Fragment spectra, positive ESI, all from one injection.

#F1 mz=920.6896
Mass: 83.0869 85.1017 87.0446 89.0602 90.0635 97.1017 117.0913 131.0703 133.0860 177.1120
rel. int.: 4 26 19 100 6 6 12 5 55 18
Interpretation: Tentatively CCCCCCCCCCCCCCCCOCCOCCOCCOCCOCCOCCOCCOCCOCCOCCOCCOCCOCCOCCOCCO or a related isomer (C46H94O16, [M+NH4]+). Class: Organooxygen compounds. (p = 0.51). Elutes at 356 s.
Peak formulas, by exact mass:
177.1120: C8H17O4+
133.0860: C6H13O3+
131.0703: C6H11O3+
117.0913: C6H13O2+
97.1017: C7H13+
89.0602: C4H9O2+
87.0446: C4H7O2+
85.1017: C6H13+
Ranked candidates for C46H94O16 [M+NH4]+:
CCCCCCCCCCCCCCCCOCCOCCOCCOCCOCCOCCOCCOCCOCCOCCOCCOCCOCCOCCOCCO, p=0.37
none of these, p=0.63

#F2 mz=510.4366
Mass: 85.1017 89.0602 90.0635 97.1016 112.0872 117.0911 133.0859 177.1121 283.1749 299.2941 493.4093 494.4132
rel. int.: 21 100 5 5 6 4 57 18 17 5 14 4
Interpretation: Tentatively CCCCCCCCCCCCCCCOCCOCCOCCOCCOCCOCCO or a related isomer (C27H56O7, [M+NH4]+). (p = 0.51). Elutes at 357 s.
Peak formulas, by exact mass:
493.4093: C27H57O7+ (loss of NH3)
283.1749: C12H27O7+
117.0911: C6H13O2+
97.1016: C7H13+
85.1017: C6H13+
Ranked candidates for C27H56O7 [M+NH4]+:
CCCCCCCCCCCCCCCOCCOCCOCCOCCOCCOCCO, p=0.51
none of these, p=0.49

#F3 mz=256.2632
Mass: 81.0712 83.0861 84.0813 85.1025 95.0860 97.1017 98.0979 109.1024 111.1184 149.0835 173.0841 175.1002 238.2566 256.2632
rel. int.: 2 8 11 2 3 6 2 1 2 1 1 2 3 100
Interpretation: Ion formula C16H34NO+; adduct and structure open. A better scan would help confirm this. (p = 0.93). Elutes at 357 s.
Peak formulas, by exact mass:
256.2632: precursor
97.1017: C7H13+
95.0860: C7H11+
84.0813: C5H10N+
83.0861: C6H11+

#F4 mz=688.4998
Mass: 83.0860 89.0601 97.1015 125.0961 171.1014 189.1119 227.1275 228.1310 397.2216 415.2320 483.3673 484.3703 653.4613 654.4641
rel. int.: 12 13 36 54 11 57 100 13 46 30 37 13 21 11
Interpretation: Ion formula probably C37H70NO10+. Elutes at 358 s.
Peak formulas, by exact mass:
653.4613: C37H65O9+ (loss of H2O + NH3)
483.3673: C28H51O6+
415.2320: C21H35O8+
227.1275: C12H19O4+
189.1119: C9H17O4+
171.1014: C9H15O3+
125.0961: C8H13O+
97.1015: C7H13+
83.0860: C6H11+

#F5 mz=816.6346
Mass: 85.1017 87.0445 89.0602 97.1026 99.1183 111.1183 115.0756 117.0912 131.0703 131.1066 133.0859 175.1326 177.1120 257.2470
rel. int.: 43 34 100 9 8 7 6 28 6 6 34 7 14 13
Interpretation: Low-mass fragments fit 133.0859 C6H13O3+, 131.1066 C7H15O2+, 131.0703 C6H11O3+, 117.0912 C6H13O2+, 115.0756 C6H11O2+, 89.0602 C4H9O2+, 87.0445 C4H7O2+, 85.1017 C6H13+. Commonly read as 133.0859 (polyethylene glycol unit), 89.0602 (polyethylene glycol unit), though other structures fit. No confident formula. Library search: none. Elutes at 358 s.

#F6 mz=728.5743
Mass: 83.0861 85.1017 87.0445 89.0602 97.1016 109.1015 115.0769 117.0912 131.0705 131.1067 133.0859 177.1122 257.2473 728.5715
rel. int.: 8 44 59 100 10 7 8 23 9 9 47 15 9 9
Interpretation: Low-mass fragments fit 133.0859 C6H13O3+, 131.1067 C7H15O2+, 131.0705 C6H11O3+, 117.0912 C6H13O2+, 109.1015 C8H13+, 97.1016 C7H13+, 89.0602 C4H9O2+, 87.0445 C4H7O2+, 85.1017 C6H13+, 83.0861 C6H11+. Commonly read as 133.0859 (polyethylene glycol unit), 89.0602 (polyethylene glycol unit), though other structures fit. No confident formula. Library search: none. Elutes at 359 s.

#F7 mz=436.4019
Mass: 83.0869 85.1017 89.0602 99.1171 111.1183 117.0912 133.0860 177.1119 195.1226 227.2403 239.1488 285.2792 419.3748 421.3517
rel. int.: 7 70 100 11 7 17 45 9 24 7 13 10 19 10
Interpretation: Likely formula C24H50O5 ([M+NH4]+, ion C24H54NO5+). (p = 0.81). Elutes at 359 s.
Peak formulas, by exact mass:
419.3748: C24H51O5+ (loss of NH3)
195.1226: C8H19O5+
117.0912: C6H13O2+
99.1171: C7H15+
85.1017: C6H13+
Ranked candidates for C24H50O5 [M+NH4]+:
2-[2-[2-(2-hexadecoxyethoxy)ethoxy]ethoxy]ethanol, CCCCCCCCCCCCCCCCOCCOCCOCCOCCO, p=0.50
none of these, p=0.50

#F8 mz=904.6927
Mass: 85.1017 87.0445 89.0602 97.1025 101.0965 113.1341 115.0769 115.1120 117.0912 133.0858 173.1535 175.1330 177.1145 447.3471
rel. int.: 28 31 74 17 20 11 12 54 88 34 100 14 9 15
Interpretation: Ion formula probably C46H98NO15+. (p = 0.66). Elutes at 360 s.
Peak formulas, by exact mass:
447.3471: C28H47O4+
175.1330: C9H19O3+
173.1535: C10H21O2+
133.0858: C6H13O3+
117.0912: C6H13O2+
115.1120: C7H15O+
101.0965: C6H13O+
89.0602: C4H9O2+
87.0445: C4H7O2+
85.1017: C6H13+
Ranked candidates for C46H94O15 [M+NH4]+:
CCCCOCC(C)OCC(C)OCC(C)OCC(C)OCC(C)OCC(C)OCC(C)OCC(C)OCC(C)OCC(C)OCC(C)OCC(C)OCC(C)OCC(C)O, p=0.43
CCCCOC(C)COC(C)COC(C)COC(C)COC(C)COC(C)COC(C)COC(C)COC(C)COC(C)COC(C)COC(C)COC(C)COC(C)CO, p=0.09
none of these, p=0.48

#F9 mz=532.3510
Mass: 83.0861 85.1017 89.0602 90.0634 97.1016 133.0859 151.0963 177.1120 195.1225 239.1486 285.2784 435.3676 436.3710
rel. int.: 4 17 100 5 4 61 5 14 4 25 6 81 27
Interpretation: Tentatively CCCCCCCCCCCCCCOCCOCCOCCOCCOCCOS(=O)(=O)O or a related isomer (C24H50O9S, [M+NH4]+). (p = 0.59). Elutes at 361 s.
Peak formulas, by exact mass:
435.3676: C24H51O6+ (loss of H3NO3S)
285.2784: C18H37O2+
239.1486: C10H23O6+
195.1225: C8H19O5+
177.1120: C8H17O4+
151.0963: C6H15O4+
133.0859: C6H13O3+
97.1016: C7H13+
89.0602: C4H9O2+
85.1017: C6H13+
83.0861: C6H11+
Ranked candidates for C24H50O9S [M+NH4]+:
CCCCCCCCCCCCCCOCCOCCOCCOCCOCCOS(=O)(=O)O, p=0.59
none of these, p=0.41

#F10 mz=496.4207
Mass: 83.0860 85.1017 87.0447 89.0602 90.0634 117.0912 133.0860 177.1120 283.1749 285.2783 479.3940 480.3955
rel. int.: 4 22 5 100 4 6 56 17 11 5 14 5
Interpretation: Tentatively 3,6,9,12,15,18-Hexaoxadotriacontan-1-ol, CCCCCCCCCCCCCCOCCOCCOCCOCCOCCOCCO or a related isomer (C26H54O7, [M+NH4]+). (p = 0.59). Elutes at 361 s.
Peak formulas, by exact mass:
479.3940: C26H55O7+ (loss of NH3)
283.1749: C12H27O7+
117.0912: C6H13O2+
87.0447: C4H7O2+
85.1017: C6H13+
83.0860: C6H11+
Ranked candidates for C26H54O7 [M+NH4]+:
3,6,9,12,15,18-Hexaoxadotriacontan-1-ol, CCCCCCCCCCCCCCOCCOCCOCCOCCOCCOCCO, p=0.59
none of these, p=0.41

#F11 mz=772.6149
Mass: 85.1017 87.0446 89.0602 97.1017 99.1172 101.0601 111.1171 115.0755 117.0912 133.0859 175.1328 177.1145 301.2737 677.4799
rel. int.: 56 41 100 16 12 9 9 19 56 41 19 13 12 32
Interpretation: Tentatively CCCCCCCCCCCCCCCCCCOCCOCCOCCOCCOCCOCCOCCOCCOCCOCCOCCO or a related isomer (C40H82O12, [M+NH4]+). (p = 0.52). Elutes at 361 s.
Peak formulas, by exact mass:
301.2737: C18H37O3+
177.1145: C11H15NO+•
175.1328: C9H19O3+
133.0859: C6H13O3+
117.0912: C6H13O2+
115.0755: C6H11O2+
111.1171: C8H15+
101.0601: C5H9O2+
99.1172: C7H15+
97.1017: C7H13+
89.0602: C4H9O2+
87.0446: C4H7O2+
85.1017: C6H13+

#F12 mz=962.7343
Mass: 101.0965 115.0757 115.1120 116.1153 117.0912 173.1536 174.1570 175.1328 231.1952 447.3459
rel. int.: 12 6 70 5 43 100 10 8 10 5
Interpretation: Ion formula probably C49H104NO16+. (p = 0.50). Elutes at 361 s.
Peak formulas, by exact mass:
447.3459: C28H47O4+
231.1952: C13H27O3+
175.1328: C9H19O3+
173.1536: C10H21O2+
117.0912: C6H13O2+
115.1120: C7H15O+
115.0757: C6H11O2+
101.0965: C6H13O+
Ranked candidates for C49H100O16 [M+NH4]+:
CCCCOCC(C)OCC(C)OCC(C)OCC(C)OCC(C)OCC(C)OCC(C)OCC(C)OCC(C)OCC(C)OCC(C)OCC(C)OCC(C)OCC(C)OCC(C)O (in silico), p=0.13
none of these, p=0.87

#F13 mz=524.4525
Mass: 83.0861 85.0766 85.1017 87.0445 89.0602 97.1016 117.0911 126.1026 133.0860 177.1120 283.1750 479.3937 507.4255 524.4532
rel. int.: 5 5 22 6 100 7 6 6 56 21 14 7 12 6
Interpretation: Tentatively CCCCCCCCCCCCCCCCOCCOCCOCCOCCOCCOCCO or a related isomer (C28H58O7, [M+NH4]+). Class: Organooxygen compounds. (p = 0.56). Elutes at 362 s.
Peak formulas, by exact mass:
524.4532: precursor
507.4255: C28H59O7+ (loss of NH3)
479.3937: C26H55O7+ (loss of C2H7N)
283.1750: C12H27O7+
117.0911: C6H13O2+
97.1016: C7H13+
87.0445: C4H7O2+
85.1017: C6H13+
83.0861: C6H11+
Ranked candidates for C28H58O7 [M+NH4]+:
CCCCCCCCCCCCCCCCOCCOCCOCCOCCOCCOCCO, p=0.56
none of these, p=0.44

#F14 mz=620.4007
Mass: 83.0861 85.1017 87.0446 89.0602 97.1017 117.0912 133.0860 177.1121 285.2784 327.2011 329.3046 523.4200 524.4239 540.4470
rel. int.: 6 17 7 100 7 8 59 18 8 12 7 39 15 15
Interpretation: Likely CCCCCCCCCCCCCCOCCOCCOCCOCCOCCOCCOCCOS(=O)(=O)O or a close isomer (C28H58O11S, [M+NH4]+). (p = 0.71). Elutes at 363 s.
Peak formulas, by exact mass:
523.4200: C28H59O8+ (loss of H3NO3S)
329.3046: C20H41O3+
327.2011: C14H31O8+
285.2784: C18H37O2+
177.1121: C8H17O4+
133.0860: C6H13O3+
117.0912: C6H13O2+
97.1017: C7H13+
89.0602: C4H9O2+
87.0446: C4H7O2+
85.1017: C6H13+
83.0861: C6H11+
Ranked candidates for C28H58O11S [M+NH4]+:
CCCCCCCCCCCCCCOCCOCCOCCOCCOCCOCCOCCOS(=O)(=O)O, p=0.71
none of these, p=0.29

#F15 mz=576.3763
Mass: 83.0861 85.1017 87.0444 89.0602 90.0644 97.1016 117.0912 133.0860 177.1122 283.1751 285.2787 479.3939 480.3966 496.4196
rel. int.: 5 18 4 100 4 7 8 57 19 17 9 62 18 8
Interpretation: Tentatively CCCCCCCCCCCCCCOCCOCCOCCOCCOCCOCCOS(=O)(=O)O or a related isomer (C26H54O10S, [M+NH4]+). (p = 0.54). Elutes at 363 s.
Peak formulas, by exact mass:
479.3939: C26H55O7+ (loss of H3NO3S)
285.2787: C18H37O2+
283.1751: C12H27O7+
177.1122: C8H17O4+
133.0860: C6H13O3+
117.0912: C6H13O2+
97.1016: C7H13+
89.0602: C4H9O2+
87.0444: C4H7O2+
85.1017: C6H13+
83.0861: C6H11+
Ranked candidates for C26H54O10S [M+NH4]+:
CCCCCCCCCCCCCCOCCOCCOCCOCCOCCOCCOS(=O)(=O)O, p=0.54
none of these, p=0.46

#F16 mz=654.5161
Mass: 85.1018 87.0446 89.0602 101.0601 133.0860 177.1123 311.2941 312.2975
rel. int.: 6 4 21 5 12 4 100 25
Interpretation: Likely CCCCCCCCCCCCCCCCCC(=O)OCCOCCOCCOCCOCCOCCOCCOCCO or a close isomer (C34H68O10, [M+NH4]+). (p = 0.72). Elutes at 363 s.
Peak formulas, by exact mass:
311.2941: C20H39O2+
101.0601: C5H9O2+
87.0446: C4H7O2+
85.1018: C6H13+
Ranked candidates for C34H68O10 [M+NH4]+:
CCCCCCCCCCCCCCCCCC(=O)OCCOCCOCCOCCOCCOCCOCCOCCO, p=0.72
none of these, p=0.28

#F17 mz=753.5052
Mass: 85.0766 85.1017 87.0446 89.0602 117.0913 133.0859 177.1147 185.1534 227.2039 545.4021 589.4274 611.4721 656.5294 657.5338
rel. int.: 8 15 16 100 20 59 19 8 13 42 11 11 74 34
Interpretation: Low-mass fragments fit 133.0859 C6H13O3+, 117.0913 C6H13O2+, 89.0602 C4H9O2+, 87.0446 C4H7O2+, 85.1017 C6H13+, 85.0766 C4H9N2+. Commonly read as 133.0859 (polyethylene glycol unit), 89.0602 (polyethylene glycol unit), though other structures fit. No confident formula. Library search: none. Elutes at 363 s.

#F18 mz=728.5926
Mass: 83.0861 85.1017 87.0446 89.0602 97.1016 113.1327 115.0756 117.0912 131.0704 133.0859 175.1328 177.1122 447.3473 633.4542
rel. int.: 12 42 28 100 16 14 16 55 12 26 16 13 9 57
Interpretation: Likely formula C38H78O11 ([M+NH4]+, ion C38H82NO11+). (p = 0.74). Elutes at 364 s.
Peak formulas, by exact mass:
175.1328: C9H19O3+
131.0704: C6H11O3+
117.0912: C6H13O2+
115.0756: C6H11O2+
113.1327: C8H17+
97.1016: C7H13+
87.0446: C4H7O2+
85.1017: C6H13+
83.0861: C6H11+
Ranked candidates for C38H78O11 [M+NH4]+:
CCCCCCCCCCCCOCC(C)OCC(C)OCC(C)OCC(C)OCC(C)OCC(C)OCCOCCOCCOCCO, p=0.07
CCCCCCCCCCCCCCOCC(C)OCC(C)OCC(C)OCC(C)OCCOCCOCCOCCOCCOCCO, p=0.07
CCCCCCCCCCCCCOCC(C)OCC(C)OCC(C)OCC(C)OCC(C)OCCOCCOCCOCCOCCO, p=0.06
none of these, p=0.80

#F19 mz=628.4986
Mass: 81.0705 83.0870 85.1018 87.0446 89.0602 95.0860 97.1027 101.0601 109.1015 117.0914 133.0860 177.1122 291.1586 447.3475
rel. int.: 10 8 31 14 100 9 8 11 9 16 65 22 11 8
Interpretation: Tentatively CCCCCCCCCCCCCCOCCOCCOCCOCCOCCOCCOCCOCCOCCO or a related isomer (C32H66O10, [M+NH4]+). (p = 0.64). Elutes at 365 s.
Peak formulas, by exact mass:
291.1586: C17H23O4+
177.1122: C8H17O4+
133.0860: C6H13O3+
117.0914: C6H13O2+
109.1015: C8H13+
101.0601: C5H9O2+
95.0860: C7H11+
89.0602: C4H9O2+
87.0446: C4H7O2+
85.1018: C6H13+
81.0705: C6H9+
Ranked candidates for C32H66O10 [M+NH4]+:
CCCCCCCCCCCCCCOCCOCCOCCOCCOCCOCCOCCOCCOCCO, p=0.64
none of these, p=0.36

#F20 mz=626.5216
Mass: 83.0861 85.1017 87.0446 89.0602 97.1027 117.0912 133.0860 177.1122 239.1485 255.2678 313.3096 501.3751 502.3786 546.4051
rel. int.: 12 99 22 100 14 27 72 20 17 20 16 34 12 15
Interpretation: Likely formula C33H68O9 ([M+NH4]+, ion C33H72NO9+). A better scan would help confirm this. (p = 0.89). Elutes at 366 s.
Peak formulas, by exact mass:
313.3096: C20H41O2+
255.2678: C17H35O+
239.1485: C10H23O6+
117.0912: C6H13O2+
87.0446: C4H7O2+
85.1017: C6H13+
83.0861: C6H11+

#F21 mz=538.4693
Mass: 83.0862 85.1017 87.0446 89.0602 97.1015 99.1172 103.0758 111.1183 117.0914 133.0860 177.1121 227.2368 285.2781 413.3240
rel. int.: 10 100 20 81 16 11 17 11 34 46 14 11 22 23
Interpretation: Likely formula C29H60O7 ([M+NH4]+, ion C29H64NO7+). Class: Organooxygen compounds. (p = 0.81). Elutes at 366 s.
Peak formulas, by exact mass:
285.2781: C18H37O2+
227.2368: C15H31O+
117.0914: C6H13O2+
103.0758: C5H11O2+
99.1172: C7H15+
97.1015: C7H13+
87.0446: C4H7O2+
85.1017: C6H13+
83.0862: C6H11+
Ranked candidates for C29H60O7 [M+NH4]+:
CCCCCCCCCCCCCCOCC(C)OCC(C)OCC(C)OCCOCCOCCO, p=0.30
CCCCCCCCCCCCCCCOCC(C)OCC(C)OCCOCCOCCOCCO, p=0.04
none of these, p=0.66

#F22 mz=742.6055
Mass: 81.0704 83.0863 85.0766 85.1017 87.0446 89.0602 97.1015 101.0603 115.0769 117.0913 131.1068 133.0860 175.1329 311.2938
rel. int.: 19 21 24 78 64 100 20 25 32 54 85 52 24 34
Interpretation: Likely formula C39H80O11 ([M+NH4]+, ion C39H84NO11+). A better scan would help confirm this. (p = 0.79). Elutes at 366 s.
Peak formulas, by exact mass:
311.2938: C20H39O2+
175.1329: C9H19O3+
131.1068: C7H15O2+
117.0913: C6H13O2+
101.0603: C5H9O2+
97.1015: C7H13+
87.0446: C4H7O2+
85.1017: C6H13+
83.0863: C6H11+
81.0704: C6H9+

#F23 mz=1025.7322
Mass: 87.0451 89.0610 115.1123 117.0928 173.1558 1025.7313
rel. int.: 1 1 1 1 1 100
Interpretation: Ion formula probably C52H106NaO17+. Another ion of the same compound would help confirm this. Elutes at 367 s.

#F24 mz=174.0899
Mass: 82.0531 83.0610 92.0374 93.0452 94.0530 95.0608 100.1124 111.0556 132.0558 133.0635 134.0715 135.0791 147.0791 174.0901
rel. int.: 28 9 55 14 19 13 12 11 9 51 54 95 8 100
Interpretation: Low-mass fragments fit 134.0715 C7H8N3+, 132.0558 C7H6N3+, 95.0608 C5H7N2+. No confident formula. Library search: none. Elutes at 367 s.

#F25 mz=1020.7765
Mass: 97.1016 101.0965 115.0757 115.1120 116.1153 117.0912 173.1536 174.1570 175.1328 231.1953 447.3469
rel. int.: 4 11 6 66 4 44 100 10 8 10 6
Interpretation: Ion formula probably C52H110NO17+. (p = 0.64). Elutes at 368 s.
Peak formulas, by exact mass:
447.3469: C28H47O4+
231.1953: C13H27O3+
175.1328: C9H19O3+
173.1536: C10H21O2+
117.0912: C6H13O2+
115.1120: C7H15O+
115.0757: C6H11O2+
101.0965: C6H13O+
97.1016: C7H13+
Ranked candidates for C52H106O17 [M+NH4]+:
CCCCOCC(C)OCC(C)OCC(C)OCC(C)OCC(C)OCC(C)OCC(C)OCC(C)OCC(C)OCC(C)OCC(C)OCC(C)OCC(C)OCC(C)OCC(C)OCC(C)O, p=0.48
none of these, p=0.52

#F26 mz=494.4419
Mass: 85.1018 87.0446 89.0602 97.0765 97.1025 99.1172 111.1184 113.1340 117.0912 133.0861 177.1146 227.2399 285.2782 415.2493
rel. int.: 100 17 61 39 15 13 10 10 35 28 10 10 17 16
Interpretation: Likely formula C27H56O6 ([M+NH4]+, ion C27H60NO6+). Class: Organooxygen compounds. A better scan would help confirm this. (p = 0.91). Elutes at 369 s.
Peak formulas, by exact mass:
117.0912: C6H13O2+
99.1172: C7H15+
87.0446: C4H7O2+
85.1018: C6H13+
Ranked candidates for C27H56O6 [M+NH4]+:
CCCCCCCCCCCCOCC(C)OCC(C)OCC(C)OCC(C)OCC(C)O (in silico), p=0.18
CCCCCCCCCCCCOC(C)COC(C)COC(C)COC(C)COC(C)CO, p=0.07
none of these, p=0.75

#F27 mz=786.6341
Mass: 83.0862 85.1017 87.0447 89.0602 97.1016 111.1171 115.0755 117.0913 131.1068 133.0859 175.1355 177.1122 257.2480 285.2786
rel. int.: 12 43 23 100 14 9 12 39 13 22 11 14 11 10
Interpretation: Tentatively CCCCCCCCCCCCCCOCC(C)OCC(C)OCC(C)OCC(C)OCC(C)OCCOCCOCCOCCOCCOCCO or a related isomer (C41H84O12, [M+NH4]+). Class: Organooxygen compounds. (p = 0.51). Elutes at 369 s.
Peak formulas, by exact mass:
285.2786: C18H37O2+
257.2480: C16H33O2+
175.1355: C12H17N+•
131.1068: C7H15O2+
117.0913: C6H13O2+
115.0755: C6H11O2+
111.1171: C8H15+
97.1016: C7H13+
87.0447: C4H7O2+
85.1017: C6H13+
83.0862: C6H11+
Ranked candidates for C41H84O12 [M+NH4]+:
CCCCCCCCCCCCCCOCC(C)OCC(C)OCC(C)OCC(C)OCC(C)OCCOCCOCCOCCOCCOCCO, p=0.12
none of these, p=0.88

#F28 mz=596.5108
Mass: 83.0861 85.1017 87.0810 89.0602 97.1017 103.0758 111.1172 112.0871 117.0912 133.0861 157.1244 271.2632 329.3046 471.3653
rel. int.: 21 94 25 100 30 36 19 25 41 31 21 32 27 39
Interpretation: Likely formula C32H66O8 ([M+NH4]+, ion C32H70NO8+). (p = 0.81). Elutes at 370 s.
Peak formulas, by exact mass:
271.2632: C17H35O2+
117.0912: C6H13O2+
111.1172: C8H15+
103.0758: C5H11O2+
97.1017: C7H13+
87.0810: C5H11O+
85.1017: C6H13+
83.0861: C6H11+
Ranked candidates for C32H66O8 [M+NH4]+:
CCCCCCCCCCCCCCOCC(C)OCC(C)OCC(C)OCC(C)OCCOCCOCCO, p=0.26
none of these, p=0.74

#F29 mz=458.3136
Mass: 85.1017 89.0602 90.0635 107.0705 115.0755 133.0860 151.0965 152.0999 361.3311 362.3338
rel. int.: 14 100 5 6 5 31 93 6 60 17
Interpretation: Likely 2-[2-(2-pentadecoxyethoxy)ethoxy]ethyl hydrogen sulfate, CCCCCCCCCCCCCCCOCCOCCOCCOS(=O)(=O)O or a close isomer (C21H44O7S, [M+NH4]+). (p = 0.71). Elutes at 371 s.
Peak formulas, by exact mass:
361.3311: C21H45O4+ (loss of H3NO3S)
151.0965: C6H15O4+
133.0860: C6H13O3+
115.0755: C6H11O2+
107.0705: C4H11O3+
89.0602: C4H9O2+
85.1017: C6H13+
Ranked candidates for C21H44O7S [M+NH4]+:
2-[2-(2-pentadecoxyethoxy)ethoxy]ethyl hydrogen sulfate, CCCCCCCCCCCCCCCOCCOCCOCCOS(=O)(=O)O, p=0.71
none of these, p=0.29

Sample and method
Listed for the study as a whole: Homo sapiens, environmental samples
Instrument: Orbitrap (Q-Exactive)
Preparation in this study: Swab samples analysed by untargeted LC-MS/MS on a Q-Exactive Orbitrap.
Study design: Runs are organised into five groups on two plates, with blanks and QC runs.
Sample: material: swab
